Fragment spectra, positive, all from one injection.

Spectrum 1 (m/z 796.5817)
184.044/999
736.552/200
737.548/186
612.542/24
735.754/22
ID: Best ion formula, uncertain: C45H83NO8P+. This scan alone may not settle the call. Observed at 19.7 min.

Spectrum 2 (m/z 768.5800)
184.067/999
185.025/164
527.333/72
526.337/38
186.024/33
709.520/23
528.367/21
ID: Best ion formula, uncertain: C44H81NO7P+. The selected precursor is its M+2 isotope peak. Observed at 19.7 min.

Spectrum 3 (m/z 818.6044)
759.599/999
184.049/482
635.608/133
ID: Best ion formula, uncertain: C48H85NO7P+. This scan alone may not settle the call. Observed at 19.8 min.

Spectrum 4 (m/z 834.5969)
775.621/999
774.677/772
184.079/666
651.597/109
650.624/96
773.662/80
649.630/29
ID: The ion is C48H85NO8P+. This scan alone may not settle the call. Some main peaks are unassigned, so the spectrum may be mixed. Observed at 19.8 min.

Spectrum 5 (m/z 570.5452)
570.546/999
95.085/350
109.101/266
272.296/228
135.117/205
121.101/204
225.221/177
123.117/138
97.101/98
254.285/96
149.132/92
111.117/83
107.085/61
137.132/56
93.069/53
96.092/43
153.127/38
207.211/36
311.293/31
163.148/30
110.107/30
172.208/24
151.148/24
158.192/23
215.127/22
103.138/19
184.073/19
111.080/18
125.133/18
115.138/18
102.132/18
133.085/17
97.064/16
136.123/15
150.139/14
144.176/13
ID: Small ions: 163.148 C12H19+, 153.127 C10H17O+, 151.148 C11H19+, 149.132 C11H17+, 137.132 C10H17+, 135.117 C10H15+, 125.133 C9H17+, 123.117 C9H15+, 121.101 C9H13+, 111.117 C8H15+, 111.080 C7H11O+, 109.101 C8H13+, 107.085 C8H11+, 97.101 C7H13+, 95.085 C7H11+, 93.069 C7H9+. No formula scored well. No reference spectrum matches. Observed at 19.9 min.

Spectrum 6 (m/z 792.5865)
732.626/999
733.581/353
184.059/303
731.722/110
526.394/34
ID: Best ion formula, uncertain: C46H83NO7P+. Some main peaks are unassigned, so the spectrum may be mixed. Observed at 20.0 min.

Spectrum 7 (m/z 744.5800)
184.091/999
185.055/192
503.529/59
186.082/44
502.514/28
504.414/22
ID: Best ion formula, uncertain: C42H81NO7P+. The selected precursor is its M+2 isotope peak. Observed at 20.0 min.

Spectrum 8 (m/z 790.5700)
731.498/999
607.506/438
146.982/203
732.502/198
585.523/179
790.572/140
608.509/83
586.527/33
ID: Ion C44H82NNaO7P+, likely [M+Na]+ of C44H82NO7P; structure open. Class: Glycerophospholipids. Estimated probability 0.77. Observed at 20.0 min.
Fragment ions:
m/z 146.982 C2H5NaO4P+
m/z 585.523 C39H69O3+
m/z 731.498 C41H73NaO7P+ loss of C3H9N
m/z 790.572 precursor

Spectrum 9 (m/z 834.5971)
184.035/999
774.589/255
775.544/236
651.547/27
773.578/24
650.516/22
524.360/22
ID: Best ion formula, uncertain: C48H85NO8P+. This scan alone may not settle the call. Observed at 20.2 min.

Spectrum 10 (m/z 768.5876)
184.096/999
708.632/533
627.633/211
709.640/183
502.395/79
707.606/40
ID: Best ion formula, uncertain: C44H83NO7P+. Class: Glycerophospholipids. This scan alone may not settle the call. Estimated probability 0.79. Observed at 20.3 min.
Fragment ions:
m/z 184.096 C9H14NO3+

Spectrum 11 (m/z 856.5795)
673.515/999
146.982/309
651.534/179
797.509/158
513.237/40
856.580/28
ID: Tentatively the lipid PC 40:6 (C48H84NO8P, [M+Na]+). Estimated probability 0.61. Observed at 20.3 min.
Fragment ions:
m/z 146.982 C2H5NaO4P+
m/z 651.534 C43H71O4+
m/z 797.509 C45H75NaO8P+ loss of C3H9N
m/z 856.580 precursor

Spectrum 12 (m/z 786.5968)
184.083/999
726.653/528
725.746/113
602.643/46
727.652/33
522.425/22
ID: Best ion formula, uncertain: C44H85NO8P+. This scan alone may not settle the call. Observed at 20.5 min.

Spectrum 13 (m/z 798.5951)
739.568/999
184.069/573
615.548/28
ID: Best ion formula, uncertain: C45H85NO8P+. This scan alone may not settle the call. Observed at 20.5 min.

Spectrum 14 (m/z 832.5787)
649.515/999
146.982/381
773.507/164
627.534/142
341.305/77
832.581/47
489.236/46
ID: Tentatively the lipid PC 38:4 (C46H84NO8P, [M+Na]+). Estimated probability 0.50. Observed at 20.7 min.
Fragment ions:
m/z 146.982 C2H5NaO4P+
m/z 341.305 C21H41O3+
m/z 489.236 C25H39NaO6P+
m/z 627.534 C41H71O4+
m/z 773.507 C43H75NaO8P+ loss of C3H9N
m/z 832.581 precursor

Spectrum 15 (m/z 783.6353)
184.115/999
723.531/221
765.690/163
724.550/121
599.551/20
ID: Best ion formula, uncertain: C45H88N2O6P+. This scan alone may not settle the call. Some main peaks are unassigned, so the spectrum may be mixed. Observed at 20.8 min.

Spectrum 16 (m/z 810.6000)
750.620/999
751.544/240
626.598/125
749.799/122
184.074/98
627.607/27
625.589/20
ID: Best ion formula, uncertain: C46H85NO8P+. Observed at 21.0 min.

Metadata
Species: Homo sapiens
Acquired on: LTQ Velos ETD
Material: blood plasma
Method: LC-MS/MS lipidomics positive mode
Clinical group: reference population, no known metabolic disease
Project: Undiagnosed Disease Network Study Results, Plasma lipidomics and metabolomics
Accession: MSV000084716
